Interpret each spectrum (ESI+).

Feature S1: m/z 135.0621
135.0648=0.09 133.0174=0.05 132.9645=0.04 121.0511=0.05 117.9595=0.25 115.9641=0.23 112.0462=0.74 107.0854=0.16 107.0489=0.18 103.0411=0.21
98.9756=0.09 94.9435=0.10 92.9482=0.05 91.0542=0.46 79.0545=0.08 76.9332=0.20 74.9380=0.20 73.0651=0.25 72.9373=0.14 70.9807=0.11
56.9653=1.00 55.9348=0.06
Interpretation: No confident formula. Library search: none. Eluted at 103 s.

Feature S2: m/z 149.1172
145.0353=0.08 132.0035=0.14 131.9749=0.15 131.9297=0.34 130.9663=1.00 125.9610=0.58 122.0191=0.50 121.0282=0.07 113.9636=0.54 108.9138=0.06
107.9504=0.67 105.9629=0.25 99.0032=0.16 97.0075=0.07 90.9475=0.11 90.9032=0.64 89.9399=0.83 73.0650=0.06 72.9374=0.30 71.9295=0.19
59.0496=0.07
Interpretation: Ion formula probably C7H17O3+. The call may need more than this one scan. Much of the strong signal is not assigned to this ion. Eluted at 104 s.

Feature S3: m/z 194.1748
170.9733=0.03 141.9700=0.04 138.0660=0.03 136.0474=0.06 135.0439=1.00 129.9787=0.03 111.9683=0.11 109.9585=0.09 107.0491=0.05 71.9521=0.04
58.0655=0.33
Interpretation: No confident formula. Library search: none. Eluted at 104 s.

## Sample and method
Organism or sample type: Mus musculus
Instrument: Q Exactive
Study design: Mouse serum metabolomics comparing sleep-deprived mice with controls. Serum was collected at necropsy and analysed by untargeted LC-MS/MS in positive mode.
Sample: method: C18 reverse phase, positive mode, Q Exactive; strain: C57BL/6N; material: serum; treatment: sleep deprivation; extract: methanol-water (4:1)
Dataset: ONR Primary - plasma
Tags: sleep, GNPS, plasma, metabolomics
